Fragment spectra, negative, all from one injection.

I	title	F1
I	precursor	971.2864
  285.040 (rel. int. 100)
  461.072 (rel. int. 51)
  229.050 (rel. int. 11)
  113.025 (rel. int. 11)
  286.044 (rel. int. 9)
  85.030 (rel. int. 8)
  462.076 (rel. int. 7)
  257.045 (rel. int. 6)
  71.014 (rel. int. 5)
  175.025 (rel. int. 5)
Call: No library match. Formula: undetermined. Small ions: 113.025 C5H5O3-, 85.030 C4H5O2-, 71.014 C3H3O2-. CE 27.5.

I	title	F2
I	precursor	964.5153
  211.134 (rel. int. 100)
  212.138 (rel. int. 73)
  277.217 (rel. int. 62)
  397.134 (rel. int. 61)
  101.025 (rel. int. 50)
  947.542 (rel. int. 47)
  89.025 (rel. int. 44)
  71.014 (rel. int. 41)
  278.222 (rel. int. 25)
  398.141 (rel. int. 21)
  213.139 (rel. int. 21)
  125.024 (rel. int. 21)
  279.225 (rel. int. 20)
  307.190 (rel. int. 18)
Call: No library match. Formula: undetermined. Small ions: 125.024 C6H5O3-, 101.025 C4H5O3-, 89.025 C3H5O3-, 71.014 C3H3O2-. CE 27.5.

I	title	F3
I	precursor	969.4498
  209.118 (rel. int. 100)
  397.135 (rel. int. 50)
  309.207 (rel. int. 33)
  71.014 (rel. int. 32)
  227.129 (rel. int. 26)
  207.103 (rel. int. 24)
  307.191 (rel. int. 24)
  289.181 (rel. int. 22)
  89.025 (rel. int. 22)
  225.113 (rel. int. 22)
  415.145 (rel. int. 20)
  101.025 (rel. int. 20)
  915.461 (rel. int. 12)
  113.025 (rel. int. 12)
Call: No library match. Formula: undetermined. Small ions: 113.025 C5H5O3-, 101.025 C4H5O3-, 89.025 C3H5O3-, 71.014 C3H3O2-. CE 27.5.

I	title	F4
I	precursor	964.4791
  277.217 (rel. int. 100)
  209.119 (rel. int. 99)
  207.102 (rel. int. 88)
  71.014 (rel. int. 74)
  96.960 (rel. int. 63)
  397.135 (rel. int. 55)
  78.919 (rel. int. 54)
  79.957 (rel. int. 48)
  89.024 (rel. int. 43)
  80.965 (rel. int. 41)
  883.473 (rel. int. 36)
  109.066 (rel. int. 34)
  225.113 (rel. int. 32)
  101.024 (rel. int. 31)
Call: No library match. Formula: undetermined. Small ions: 109.066 C7H9O-, 101.024 C4H5O3-, 89.024 C3H5O3-, 71.014 C3H3O2-. CE 27.5.

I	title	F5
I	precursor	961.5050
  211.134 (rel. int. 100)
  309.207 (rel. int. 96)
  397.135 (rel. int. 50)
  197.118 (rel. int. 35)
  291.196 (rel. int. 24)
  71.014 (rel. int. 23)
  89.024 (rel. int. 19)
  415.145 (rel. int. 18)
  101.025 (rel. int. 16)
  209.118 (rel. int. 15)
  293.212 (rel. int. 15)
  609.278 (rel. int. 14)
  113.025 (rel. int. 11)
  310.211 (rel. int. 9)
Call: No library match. Formula: undetermined. Small ions: 113.025 C5H5O3-, 101.025 C4H5O3-, 89.024 C3H5O3-, 71.014 C3H3O2-. CE 27.5.

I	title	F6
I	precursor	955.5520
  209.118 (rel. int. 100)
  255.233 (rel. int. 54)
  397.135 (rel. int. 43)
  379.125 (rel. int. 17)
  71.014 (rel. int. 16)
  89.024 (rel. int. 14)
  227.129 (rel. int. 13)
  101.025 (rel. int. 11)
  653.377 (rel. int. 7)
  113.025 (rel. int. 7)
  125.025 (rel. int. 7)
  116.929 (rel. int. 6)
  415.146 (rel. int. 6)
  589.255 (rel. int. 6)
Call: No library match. Formula: undetermined. Small ions: 125.025 C6H5O3-, 113.025 C5H5O3-, 101.025 C4H5O3-, 89.024 C3H5O3-, 71.014 C3H3O2-. CE 27.5.

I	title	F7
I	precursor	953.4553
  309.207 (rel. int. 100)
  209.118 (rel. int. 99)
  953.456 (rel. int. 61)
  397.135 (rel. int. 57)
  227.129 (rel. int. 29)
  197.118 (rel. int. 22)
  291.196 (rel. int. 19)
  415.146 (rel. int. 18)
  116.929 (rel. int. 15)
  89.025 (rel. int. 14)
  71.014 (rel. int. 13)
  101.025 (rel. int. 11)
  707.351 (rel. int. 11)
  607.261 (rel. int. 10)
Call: Ion formula probably C45H74ClO19-. Confidence 0.59. CE 27.5.
Fragment ions: 71.014: C3H3O2-; 89.025: C3H5O3-; 101.025: C4H5O3-; 197.118: C11H17O3-; 209.118: C12H17O3-; 227.129: C12H19O4-; 291.196: C18H27O3-; 309.207: C18H29O4-; 397.135: C15H25O12-; 415.146: C15H27O13-; 607.261: C27H43O15-; 707.351: C33H55O16-; 953.456: C45H74ClO19- precursor

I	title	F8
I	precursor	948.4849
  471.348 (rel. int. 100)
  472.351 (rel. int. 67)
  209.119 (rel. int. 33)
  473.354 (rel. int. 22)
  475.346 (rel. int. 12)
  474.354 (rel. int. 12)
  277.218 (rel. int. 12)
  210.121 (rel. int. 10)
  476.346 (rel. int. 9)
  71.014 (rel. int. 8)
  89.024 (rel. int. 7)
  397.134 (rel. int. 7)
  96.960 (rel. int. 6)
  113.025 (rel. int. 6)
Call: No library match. Formula: undetermined. Small ions: 113.025 C5H5O3-, 89.024 C3H5O3-, 71.014 C3H3O2-. CE 27.5.

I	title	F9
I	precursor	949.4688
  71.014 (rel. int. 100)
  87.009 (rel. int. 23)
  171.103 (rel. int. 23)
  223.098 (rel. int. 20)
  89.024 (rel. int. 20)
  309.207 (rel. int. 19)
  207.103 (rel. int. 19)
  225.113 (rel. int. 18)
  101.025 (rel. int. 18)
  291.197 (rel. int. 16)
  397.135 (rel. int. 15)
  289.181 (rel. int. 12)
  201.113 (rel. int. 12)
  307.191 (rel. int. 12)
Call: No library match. Formula: undetermined. Small ions: 171.103 C9H15O3-, 101.025 C4H5O3-, 89.024 C3H5O3-, 87.009 C3H3O3-, 71.014 C3H3O2-. CE 27.5.

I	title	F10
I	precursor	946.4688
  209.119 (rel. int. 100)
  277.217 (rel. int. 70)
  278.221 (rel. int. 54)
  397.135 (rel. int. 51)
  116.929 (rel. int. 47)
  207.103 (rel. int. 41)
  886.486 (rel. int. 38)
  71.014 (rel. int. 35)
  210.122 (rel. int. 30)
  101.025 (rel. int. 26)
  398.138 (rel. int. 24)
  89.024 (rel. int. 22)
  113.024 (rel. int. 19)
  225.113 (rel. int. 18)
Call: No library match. Formula: undetermined. Small ions: 113.024 C5H5O3-, 101.025 C4H5O3-, 89.024 C3H5O3-, 71.014 C3H3O2-. CE 27.5.

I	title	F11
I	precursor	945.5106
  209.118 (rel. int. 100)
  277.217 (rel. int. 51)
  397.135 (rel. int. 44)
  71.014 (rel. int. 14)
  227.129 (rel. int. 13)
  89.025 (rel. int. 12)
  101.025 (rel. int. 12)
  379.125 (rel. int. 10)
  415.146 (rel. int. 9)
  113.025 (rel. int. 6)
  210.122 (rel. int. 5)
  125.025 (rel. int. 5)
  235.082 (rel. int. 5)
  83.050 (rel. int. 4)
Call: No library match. Formula: undetermined. Small ions: 125.025 C6H5O3-, 113.025 C5H5O3-, 101.025 C4H5O3-, 89.025 C3H5O3-, 71.014 C3H3O2-. CE 27.5.

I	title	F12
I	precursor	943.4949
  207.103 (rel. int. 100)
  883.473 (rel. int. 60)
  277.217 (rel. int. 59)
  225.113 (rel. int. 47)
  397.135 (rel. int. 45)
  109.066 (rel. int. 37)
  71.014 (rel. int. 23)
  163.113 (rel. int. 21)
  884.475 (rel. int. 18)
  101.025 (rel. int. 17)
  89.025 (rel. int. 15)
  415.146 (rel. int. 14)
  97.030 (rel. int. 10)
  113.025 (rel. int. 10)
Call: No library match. Formula: undetermined. Small ions: 163.113 C11H15O-, 113.025 C5H5O3-, 109.066 C7H9O-, 101.025 C4H5O3-, 97.030 C5H5O2-, 89.025 C3H5O3-, 71.014 C3H3O2-. CE 27.5.

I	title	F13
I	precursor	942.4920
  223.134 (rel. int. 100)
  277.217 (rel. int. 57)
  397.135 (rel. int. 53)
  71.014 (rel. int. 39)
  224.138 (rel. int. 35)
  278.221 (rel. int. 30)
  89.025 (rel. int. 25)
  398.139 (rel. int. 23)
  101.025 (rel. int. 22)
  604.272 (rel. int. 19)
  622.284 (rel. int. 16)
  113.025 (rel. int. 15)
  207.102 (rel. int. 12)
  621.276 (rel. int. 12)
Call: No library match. Formula: undetermined. Small ions: 113.025 C5H5O3-, 101.025 C4H5O3-, 89.025 C3H5O3-, 71.014 C3H3O2-. CE 27.5.

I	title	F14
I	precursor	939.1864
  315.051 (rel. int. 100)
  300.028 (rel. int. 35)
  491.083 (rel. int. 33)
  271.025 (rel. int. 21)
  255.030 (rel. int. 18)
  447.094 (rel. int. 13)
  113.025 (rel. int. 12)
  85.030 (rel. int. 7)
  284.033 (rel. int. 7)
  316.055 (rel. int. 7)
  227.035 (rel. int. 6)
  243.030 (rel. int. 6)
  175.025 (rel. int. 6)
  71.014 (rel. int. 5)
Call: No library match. Formula: undetermined. Small ions: 113.025 C5H5O3-, 85.030 C4H5O2-, 71.014 C3H3O2-. CE 27.5.

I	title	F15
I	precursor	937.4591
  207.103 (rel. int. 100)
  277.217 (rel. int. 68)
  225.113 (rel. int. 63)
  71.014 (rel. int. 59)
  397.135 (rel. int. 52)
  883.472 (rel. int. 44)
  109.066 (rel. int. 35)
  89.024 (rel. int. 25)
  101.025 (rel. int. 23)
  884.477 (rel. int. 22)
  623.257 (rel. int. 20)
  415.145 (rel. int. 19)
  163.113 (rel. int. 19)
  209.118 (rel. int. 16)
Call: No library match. Formula: undetermined. Small ions: 163.113 C11H15O-, 109.066 C7H9O-, 101.025 C4H5O3-, 89.024 C3H5O3-, 71.014 C3H3O2-. CE 27.5.

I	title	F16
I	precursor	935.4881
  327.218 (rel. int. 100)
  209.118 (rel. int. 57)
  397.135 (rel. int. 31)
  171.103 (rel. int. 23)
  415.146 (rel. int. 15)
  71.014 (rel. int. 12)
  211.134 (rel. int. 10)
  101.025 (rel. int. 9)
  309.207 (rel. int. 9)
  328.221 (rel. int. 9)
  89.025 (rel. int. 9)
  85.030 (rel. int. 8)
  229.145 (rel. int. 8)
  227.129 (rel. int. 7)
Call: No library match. Formula: undetermined. Small ions: 171.103 C9H15O3-, 101.025 C4H5O3-, 89.025 C3H5O3-, 85.030 C4H5O2-, 71.014 C3H3O2-. CE 27.5.

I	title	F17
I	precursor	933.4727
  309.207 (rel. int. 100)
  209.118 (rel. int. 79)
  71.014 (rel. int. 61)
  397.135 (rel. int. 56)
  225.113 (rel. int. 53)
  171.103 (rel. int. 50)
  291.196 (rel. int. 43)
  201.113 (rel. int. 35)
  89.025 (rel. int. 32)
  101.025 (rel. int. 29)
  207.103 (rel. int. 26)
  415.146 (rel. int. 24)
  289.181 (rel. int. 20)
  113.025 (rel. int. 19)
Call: Ion formula probably C45H73O20-. Confidence 0.81. CE 27.5.
Fragment ions: 71.014: C3H3O2-; 89.025: C3H5O3-; 101.025: C4H5O3-; 113.025: C5H5O3-; 171.103: C9H15O3-; 201.113: C10H17O4-; 207.103: C12H15O3-; 209.118: C12H17O3-; 225.113: C12H17O4-; 289.181: C18H25O3-; 291.196: C18H27O3-; 309.207: C18H29O4-; 397.135: C15H25O12-; 415.146: C15H27O13-

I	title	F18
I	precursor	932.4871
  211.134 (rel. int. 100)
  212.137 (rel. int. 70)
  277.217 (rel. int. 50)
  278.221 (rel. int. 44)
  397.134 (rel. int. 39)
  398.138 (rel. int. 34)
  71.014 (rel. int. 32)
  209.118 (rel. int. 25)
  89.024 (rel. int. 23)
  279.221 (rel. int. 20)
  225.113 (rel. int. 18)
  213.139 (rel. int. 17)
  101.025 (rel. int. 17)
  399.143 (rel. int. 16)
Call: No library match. Formula: undetermined. Small ions: 101.025 C4H5O3-, 89.024 C3H5O3-, 71.014 C3H3O2-. CE 27.5.

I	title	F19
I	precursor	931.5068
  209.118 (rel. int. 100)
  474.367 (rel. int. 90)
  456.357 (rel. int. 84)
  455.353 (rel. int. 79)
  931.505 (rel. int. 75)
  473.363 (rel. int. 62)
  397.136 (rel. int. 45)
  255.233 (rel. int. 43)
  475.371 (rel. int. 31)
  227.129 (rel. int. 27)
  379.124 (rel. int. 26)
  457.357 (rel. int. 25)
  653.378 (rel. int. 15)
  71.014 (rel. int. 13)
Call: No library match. Formula: undetermined. Small ions: 71.014 C3H3O2-. CE 27.5.

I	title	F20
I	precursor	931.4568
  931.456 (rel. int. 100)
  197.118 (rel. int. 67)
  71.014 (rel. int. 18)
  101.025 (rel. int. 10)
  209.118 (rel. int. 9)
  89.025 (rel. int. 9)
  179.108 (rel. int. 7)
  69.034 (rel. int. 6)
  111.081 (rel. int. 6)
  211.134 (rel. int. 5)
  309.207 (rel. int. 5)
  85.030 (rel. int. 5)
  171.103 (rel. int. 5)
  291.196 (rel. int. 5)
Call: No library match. Formula: undetermined. Small ions: 171.103 C9H15O3-, 111.081 C7H11O-, 101.025 C4H5O3-, 89.025 C3H5O3-, 85.030 C4H5O2-, 71.014 C3H3O2-, 69.034 C4H5O-. CE 27.5.

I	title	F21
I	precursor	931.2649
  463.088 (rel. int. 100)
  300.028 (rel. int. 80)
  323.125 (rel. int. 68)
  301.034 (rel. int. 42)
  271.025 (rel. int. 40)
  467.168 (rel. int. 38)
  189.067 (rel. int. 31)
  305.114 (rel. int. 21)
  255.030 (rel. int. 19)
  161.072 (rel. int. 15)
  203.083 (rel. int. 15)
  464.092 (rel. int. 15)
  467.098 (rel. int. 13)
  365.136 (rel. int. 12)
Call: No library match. Formula: undetermined. CE 27.5.

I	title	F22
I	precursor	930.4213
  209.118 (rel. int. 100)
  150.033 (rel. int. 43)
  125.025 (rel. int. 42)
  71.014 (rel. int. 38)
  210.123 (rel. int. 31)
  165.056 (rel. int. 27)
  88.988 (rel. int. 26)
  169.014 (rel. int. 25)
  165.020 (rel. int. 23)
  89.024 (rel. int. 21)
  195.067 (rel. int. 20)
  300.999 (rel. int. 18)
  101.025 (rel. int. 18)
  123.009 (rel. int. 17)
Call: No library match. Formula: undetermined. Small ions: 125.025 C6H5O3-, 101.025 C4H5O3-, 89.024 C3H5O3-, 71.014 C3H3O2-. CE 27.5.

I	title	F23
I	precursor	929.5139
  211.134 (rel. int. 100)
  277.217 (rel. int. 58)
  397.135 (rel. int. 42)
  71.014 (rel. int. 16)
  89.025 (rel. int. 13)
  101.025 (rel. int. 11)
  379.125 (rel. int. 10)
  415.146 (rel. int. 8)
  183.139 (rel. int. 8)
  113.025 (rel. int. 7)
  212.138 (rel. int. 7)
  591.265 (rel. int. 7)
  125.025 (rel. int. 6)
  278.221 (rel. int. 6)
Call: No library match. Formula: undetermined. Small ions: 125.025 C6H5O3-, 113.025 C5H5O3-, 101.025 C4H5O3-, 89.025 C3H5O3-, 71.014 C3H3O2-. CE 27.5.

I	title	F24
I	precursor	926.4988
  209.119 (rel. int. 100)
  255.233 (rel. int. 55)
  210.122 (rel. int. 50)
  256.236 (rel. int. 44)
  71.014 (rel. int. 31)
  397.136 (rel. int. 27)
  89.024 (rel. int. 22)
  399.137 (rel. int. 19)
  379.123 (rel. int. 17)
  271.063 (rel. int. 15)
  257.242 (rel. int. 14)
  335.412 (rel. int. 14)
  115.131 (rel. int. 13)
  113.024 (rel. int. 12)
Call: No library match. Formula: undetermined. Small ions: 113.024 C5H5O3-, 89.024 C3H5O3-, 71.014 C3H3O2-. CE 27.5.

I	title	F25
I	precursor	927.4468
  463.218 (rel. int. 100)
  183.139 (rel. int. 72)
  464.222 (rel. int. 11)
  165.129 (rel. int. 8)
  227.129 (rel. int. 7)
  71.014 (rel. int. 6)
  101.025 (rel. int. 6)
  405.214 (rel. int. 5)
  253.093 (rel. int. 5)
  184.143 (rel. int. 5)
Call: Possibly a dimer of the ion at 463.218. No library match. Formula: undetermined. Small ions: 165.129 C11H17O-, 101.025 C4H5O3-, 71.014 C3H3O2-. CE 27.5.

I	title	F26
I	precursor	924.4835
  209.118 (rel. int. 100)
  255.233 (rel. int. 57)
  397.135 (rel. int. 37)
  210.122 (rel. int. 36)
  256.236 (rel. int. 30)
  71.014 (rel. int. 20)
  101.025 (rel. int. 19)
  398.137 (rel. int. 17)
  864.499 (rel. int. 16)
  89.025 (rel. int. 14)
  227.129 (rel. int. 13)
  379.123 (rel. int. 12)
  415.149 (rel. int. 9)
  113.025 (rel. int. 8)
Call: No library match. Formula: undetermined. Small ions: 113.025 C5H5O3-, 101.025 C4H5O3-, 89.025 C3H5O3-, 71.014 C3H3O2-. CE 27.5.

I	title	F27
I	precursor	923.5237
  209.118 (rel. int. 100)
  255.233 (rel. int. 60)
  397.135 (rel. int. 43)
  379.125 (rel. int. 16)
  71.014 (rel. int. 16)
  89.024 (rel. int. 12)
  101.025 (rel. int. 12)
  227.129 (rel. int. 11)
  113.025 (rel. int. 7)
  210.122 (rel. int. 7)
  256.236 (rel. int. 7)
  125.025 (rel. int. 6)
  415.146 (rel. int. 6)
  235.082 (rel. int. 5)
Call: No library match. Formula: undetermined. Small ions: 125.025 C6H5O3-, 113.025 C5H5O3-, 101.025 C4H5O3-, 89.024 C3H5O3-, 71.014 C3H3O2-. CE 27.5.

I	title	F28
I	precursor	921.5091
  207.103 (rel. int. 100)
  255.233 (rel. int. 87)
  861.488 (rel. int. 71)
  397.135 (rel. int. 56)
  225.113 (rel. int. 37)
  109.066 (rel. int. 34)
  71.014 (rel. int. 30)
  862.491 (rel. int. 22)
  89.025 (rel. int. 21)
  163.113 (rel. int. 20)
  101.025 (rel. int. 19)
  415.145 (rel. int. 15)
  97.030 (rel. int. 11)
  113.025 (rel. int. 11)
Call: Ion formula probably C45H77O19-. Confidence 0.59. CE 27.5.
Fragment ions: 71.014: C3H3O2-; 89.025: C3H5O3-; 97.030: C5H5O2-; 101.025: C4H5O3-; 109.066: C7H9O-; 113.025: C5H5O3-; 163.113: C11H15O-; 207.103: C12H15O3-; 225.113: C12H17O4-; 255.233: C16H31O2-; 397.135: C15H25O12-; 415.145: C15H27O13-; 861.488: C43H73O17-

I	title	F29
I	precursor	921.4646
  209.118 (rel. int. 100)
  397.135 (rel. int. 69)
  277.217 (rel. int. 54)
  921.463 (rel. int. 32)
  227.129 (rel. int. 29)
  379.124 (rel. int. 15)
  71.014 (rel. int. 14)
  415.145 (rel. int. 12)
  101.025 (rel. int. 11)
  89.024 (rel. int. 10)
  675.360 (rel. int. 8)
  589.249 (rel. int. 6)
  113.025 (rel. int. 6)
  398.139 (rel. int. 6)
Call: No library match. Formula: undetermined. Small ions: 113.025 C5H5O3-, 101.025 C4H5O3-, 89.024 C3H5O3-, 71.014 C3H3O2-. CE 27.5.

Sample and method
Source given for the study: Quercus aliena var. acutiserrata
Acquired on: Q Exactive
Project: Reference metabolome of Quercus aliena var. acutiserrata, several tissues, redundant spectra removed
